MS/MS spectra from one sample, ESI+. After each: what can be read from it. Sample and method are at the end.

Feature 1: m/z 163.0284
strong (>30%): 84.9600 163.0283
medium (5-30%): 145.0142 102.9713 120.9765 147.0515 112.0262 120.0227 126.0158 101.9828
Reads as inorganic or metal-containing ion. Retention time: 48 s.

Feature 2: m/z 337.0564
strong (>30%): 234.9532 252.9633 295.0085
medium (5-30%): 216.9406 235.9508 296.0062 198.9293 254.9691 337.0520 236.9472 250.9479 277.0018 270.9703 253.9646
Reads as inorganic or metal-containing ion. Retention time: 50 s.

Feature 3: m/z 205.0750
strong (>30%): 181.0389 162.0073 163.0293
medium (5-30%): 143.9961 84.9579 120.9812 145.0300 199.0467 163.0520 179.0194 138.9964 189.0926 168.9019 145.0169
Reads as metal adduct ion. Retention time: 84 s.

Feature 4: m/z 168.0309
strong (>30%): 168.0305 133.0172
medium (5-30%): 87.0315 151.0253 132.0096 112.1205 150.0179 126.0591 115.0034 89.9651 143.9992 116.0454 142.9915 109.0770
Losses from the precursor: 2 H2O to 132.0096. Ranked ion formulas (unconfirmed): C7H6NO4+ (43% of fragment height). Assuming C7H6NO4+: peaks explained: 150.0179 C7H4NO3+, 115.0034 C4H3O4+. Retention time: 109 s.

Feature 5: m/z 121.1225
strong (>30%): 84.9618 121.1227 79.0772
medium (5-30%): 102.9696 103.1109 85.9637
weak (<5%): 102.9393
Losses from the precursor: H2O to 103.1109. Fragments with one fitting formula: 103.1109 C6H15O+. Retention time: 86 s.

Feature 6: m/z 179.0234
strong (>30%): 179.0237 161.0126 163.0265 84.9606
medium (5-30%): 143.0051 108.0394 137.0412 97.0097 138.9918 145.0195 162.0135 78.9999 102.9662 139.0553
Losses from the precursor: H2O to 161.0126. Retention time: 58 s.

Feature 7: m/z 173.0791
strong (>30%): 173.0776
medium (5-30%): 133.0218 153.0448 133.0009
Ion formula probably C6H14NaO4+. Another ion of the same compound would help confirm this. Retention time: 95 s.

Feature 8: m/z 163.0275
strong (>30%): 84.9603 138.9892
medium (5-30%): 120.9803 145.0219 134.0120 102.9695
Reads as inorganic or metal-containing ion. Retention time: 51 s.

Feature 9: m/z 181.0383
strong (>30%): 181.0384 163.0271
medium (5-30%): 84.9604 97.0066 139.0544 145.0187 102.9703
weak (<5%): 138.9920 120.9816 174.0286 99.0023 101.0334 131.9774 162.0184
Probably not a sample metabolite as such: calcium adduct ion, CaC5H12NO2Na+. Retention time: 105 s.

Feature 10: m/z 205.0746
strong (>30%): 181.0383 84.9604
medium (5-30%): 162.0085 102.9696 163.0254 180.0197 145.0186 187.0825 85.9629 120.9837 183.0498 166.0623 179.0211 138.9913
Reads as metal adduct ion. Retention time: 88 s.

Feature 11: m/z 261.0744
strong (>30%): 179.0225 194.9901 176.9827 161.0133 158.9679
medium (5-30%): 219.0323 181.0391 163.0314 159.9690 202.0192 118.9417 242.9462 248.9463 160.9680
Reads as metal adduct ion. This scan alone may not settle the call. Retention time: 90 s.

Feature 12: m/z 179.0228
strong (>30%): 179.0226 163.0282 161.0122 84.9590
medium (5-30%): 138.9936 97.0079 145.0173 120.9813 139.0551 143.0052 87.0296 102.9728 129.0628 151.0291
Losses from the precursor: H2O to 161.0122, CO to 151.0291. Retention time: 53 s.

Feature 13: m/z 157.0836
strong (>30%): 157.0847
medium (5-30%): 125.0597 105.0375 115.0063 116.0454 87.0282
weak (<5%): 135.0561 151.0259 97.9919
Ion formula probably C6H14NaO3+. Another ion of the same compound would help confirm this. Retention time: 89 s.

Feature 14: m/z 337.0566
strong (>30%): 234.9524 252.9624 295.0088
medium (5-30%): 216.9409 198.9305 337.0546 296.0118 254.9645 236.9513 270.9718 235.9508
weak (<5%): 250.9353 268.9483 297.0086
Reads as inorganic or metal-containing ion. Retention time: 89 s.

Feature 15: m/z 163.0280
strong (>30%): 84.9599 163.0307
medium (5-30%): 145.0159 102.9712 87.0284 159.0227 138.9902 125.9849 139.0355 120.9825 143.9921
Reads as inorganic or metal-containing ion. Retention time: 54 s.

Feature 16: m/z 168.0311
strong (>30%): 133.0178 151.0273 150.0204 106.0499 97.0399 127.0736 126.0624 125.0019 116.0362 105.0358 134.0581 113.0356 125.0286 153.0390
Losses from the precursor: H2O to 150.0204. Ranked ion formulas (unconfirmed): C7H6NO4+ (29% of fragment height). Retention time: 100 s.

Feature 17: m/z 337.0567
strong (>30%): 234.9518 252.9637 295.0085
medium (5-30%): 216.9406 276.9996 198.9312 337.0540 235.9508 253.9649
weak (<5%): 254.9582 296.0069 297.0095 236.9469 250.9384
Reads as inorganic or metal-containing ion. Retention time: 121 s.

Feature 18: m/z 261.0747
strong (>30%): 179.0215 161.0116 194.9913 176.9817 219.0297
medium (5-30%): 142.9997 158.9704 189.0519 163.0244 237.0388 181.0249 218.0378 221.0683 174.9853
Reads as metal adduct ion. Retention time: 52 s.

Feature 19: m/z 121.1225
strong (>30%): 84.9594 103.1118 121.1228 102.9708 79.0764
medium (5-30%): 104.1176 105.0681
Losses from the precursor: H2O to 103.1118, C3H6 to 79.0764. Fragments with one fitting formula: 103.1118 C6H15O+. Retention time: 87 s.

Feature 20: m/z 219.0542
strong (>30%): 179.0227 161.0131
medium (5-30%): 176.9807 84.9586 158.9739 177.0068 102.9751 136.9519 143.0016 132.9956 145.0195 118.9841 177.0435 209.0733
Losses from the precursor: C3H6 to 177.0068. Ranked ion formulas (unconfirmed): C6H11N4O3S+ (63% of fragment height). Retention time: 93 s.

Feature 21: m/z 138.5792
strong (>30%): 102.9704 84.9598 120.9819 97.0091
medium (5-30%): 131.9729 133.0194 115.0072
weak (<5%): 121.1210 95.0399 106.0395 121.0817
Reads as inorganic or metal-containing ion. Retention time: 100 s.

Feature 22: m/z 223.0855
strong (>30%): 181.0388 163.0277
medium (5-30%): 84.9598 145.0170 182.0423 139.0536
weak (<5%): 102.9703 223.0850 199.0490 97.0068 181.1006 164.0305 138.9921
Reads as metal adduct ion. Retention time: 46 s.

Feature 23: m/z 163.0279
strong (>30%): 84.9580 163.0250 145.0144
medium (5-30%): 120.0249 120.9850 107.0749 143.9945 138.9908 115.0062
Reads as inorganic or metal-containing ion. Retention time: 86 s.

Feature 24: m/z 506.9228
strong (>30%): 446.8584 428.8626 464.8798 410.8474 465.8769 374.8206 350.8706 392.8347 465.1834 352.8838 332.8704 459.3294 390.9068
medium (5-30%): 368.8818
Losses from the precursor: C3H6 to 464.8798. Retention time: 100 s.

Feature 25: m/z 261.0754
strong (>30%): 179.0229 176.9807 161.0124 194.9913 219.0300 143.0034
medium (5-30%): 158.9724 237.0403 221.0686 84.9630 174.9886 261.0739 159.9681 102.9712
Reads as metal adduct ion. Retention time: 89 s.

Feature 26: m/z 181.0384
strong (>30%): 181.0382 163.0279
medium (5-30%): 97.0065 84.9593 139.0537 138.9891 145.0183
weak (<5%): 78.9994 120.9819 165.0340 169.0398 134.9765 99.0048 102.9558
Probably not a sample metabolite as such: calcium adduct ion, CaC5H12NO2Na+. Retention time: 102 s.

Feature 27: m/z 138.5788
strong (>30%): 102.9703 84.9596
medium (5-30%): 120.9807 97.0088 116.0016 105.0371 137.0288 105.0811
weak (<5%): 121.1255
Reads as inorganic or metal-containing ion. Retention time: 99 s.

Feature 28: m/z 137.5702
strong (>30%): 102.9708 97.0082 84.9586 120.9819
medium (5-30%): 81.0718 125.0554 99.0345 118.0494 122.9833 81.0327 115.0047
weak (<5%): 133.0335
Not annotated. Retention time: 112 s.

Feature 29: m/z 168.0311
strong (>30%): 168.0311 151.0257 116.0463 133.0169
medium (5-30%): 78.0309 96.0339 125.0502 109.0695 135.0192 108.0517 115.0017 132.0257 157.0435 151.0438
Unassigned. Retention time: 103 s.

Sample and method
Acquired on: maXis
Run type: blank
Method: C18 reverse phase, ESI positive, maXis
Dataset: Shiseido skin samples
